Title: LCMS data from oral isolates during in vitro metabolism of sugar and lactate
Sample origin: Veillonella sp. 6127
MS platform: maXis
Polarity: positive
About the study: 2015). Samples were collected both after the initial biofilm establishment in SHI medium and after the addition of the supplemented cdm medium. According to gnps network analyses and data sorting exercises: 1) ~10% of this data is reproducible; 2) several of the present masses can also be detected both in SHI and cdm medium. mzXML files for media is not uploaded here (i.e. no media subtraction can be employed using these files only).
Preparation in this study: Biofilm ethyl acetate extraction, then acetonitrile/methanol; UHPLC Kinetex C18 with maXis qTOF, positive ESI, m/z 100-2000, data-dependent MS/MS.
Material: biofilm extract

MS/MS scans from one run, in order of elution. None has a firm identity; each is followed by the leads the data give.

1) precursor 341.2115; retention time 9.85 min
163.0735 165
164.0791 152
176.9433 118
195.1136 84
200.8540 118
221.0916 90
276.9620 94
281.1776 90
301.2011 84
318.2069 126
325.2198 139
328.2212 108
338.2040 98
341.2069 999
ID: Ion formula probably C22H29O3+. A better scan would help confirm this.

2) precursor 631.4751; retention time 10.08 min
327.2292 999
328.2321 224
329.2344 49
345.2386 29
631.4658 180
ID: Ion formula probably C40H64NaO4+.

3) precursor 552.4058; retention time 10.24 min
111.1116 81
184.0724 999 C5H15NO4P+
184.1119 84 C13H14N+
186.0776 83
200.9274 83
233.0960 77
340.9031 88
348.9346 79
452.2465 77
462.2385 80
489.0506 101
528.2910 94
534.3738 77
552.4004 713 C28H59NO7P+ precursor
ID: Ion formula probably C28H59NO7P+.

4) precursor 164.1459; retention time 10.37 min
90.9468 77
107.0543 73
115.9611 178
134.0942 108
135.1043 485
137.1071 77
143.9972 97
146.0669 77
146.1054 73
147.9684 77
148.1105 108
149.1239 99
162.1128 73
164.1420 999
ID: Ion formula probably C11H18N+. A better scan would help confirm this.

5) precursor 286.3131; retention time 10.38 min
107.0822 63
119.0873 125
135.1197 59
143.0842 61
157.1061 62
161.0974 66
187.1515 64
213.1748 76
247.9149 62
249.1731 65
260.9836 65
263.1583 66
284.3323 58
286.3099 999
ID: Ion formula probably C18H40NO+. A better scan would help confirm this.

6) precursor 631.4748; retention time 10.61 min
184.1038 66
211.1535 79
273.0807 75
305.9446 79
320.9178 97
325.2137 70
327.2274 999
328.2250 171
329.2430 145
357.8535 79
360.2103 66
377.3229 68 C28H41+
385.1879 72
585.8789 66
ID: Ion formula probably C40H64NaO4+. A better scan would help confirm this.

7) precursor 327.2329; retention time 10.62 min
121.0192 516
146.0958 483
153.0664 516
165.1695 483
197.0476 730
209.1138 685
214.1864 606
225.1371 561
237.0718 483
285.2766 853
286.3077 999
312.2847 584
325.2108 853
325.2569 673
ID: Ion formula probably C20H32NaO2+. This ion alone may not settle the call.

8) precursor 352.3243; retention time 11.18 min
93.0695 117 C7H9+
95.0867 206 C7H11+
109.1026 295 C8H13+
149.1302 118 C11H17+
163.1448 120
309.2044 161
313.2939 155
317.1756 131
331.3110 117
332.7144 117
335.2933 999 C22H39O2+ loss of NH3
336.3040 185
341.1822 117
352.3192 553 C22H42NO2+ precursor
ID: Ion formula probably C22H42NO2+.

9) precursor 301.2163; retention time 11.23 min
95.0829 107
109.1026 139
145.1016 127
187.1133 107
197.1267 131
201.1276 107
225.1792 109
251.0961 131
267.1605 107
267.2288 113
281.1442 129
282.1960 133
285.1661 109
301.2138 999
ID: Composition C18H30NaO2+; not identified further. This ion alone may not settle the call.

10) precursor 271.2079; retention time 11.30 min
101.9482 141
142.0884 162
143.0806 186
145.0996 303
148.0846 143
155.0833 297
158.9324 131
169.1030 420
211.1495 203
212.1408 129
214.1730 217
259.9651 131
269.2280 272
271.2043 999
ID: Composition C19H27O+; not identified further. A better scan would help confirm this.

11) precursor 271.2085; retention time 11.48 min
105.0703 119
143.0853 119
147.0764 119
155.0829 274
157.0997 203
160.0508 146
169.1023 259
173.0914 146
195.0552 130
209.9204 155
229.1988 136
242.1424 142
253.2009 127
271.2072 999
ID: Ion formula probably C19H27O+. A better scan would help confirm this. Much of the strong signal is not assigned to this ion.

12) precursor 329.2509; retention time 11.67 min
105.0696 472 C8H9+
107.0831 433
117.0685 385 C9H9+
119.0852 616 C9H11+
121.0998 390 C9H13+
131.0851 605 C10H11+ loss of C12H22O2
133.1003 766 C10H13+ loss of C12H20O2
135.1178 553 C10H15+ loss of C12H18O2
145.1009 827 C11H13+ loss of C11H20O2
149.1318 433 C11H17+ loss of C11H16O2
175.1469 491 C13H19+ loss of C9H14O2
185.1311 504 C14H17+ loss of C8H16O2
201.1637 472 C15H21+ loss of C7H12O2
311.2372 999 C22H31O+ loss of H2O
ID: Likely the lipid FA 22:6 (C22H32O2, [M+H]+).

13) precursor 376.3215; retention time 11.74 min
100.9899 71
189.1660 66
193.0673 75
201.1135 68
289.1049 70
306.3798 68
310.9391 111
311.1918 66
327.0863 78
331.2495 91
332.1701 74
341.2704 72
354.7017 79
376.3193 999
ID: Ion formula probably C24H42NO2+. A better scan would help confirm this.

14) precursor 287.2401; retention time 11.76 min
105.0683 95 C8H9+ loss of C12H22O
107.0873 98
108.0884 70
115.0563 70
117.0684 72 C9H9+ loss of C11H22O
119.0843 76 C9H11+ loss of C11H20O
121.0630 117 C8H9O+ loss of C12H22
135.0031 70
135.0802 999 C9H11O+ loss of C11H20
136.0833 147
142.0730 73
143.0877 70
157.0999 109 C12H13+ loss of C8H18O
287.2367 976 C20H31O+ precursor
ID: Ion formula probably C20H31O+.

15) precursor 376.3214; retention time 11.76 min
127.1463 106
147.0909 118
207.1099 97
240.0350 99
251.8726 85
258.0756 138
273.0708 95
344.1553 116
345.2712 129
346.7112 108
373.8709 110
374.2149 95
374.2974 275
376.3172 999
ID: Ion formula probably C24H42NO2+. A better scan would help confirm this.
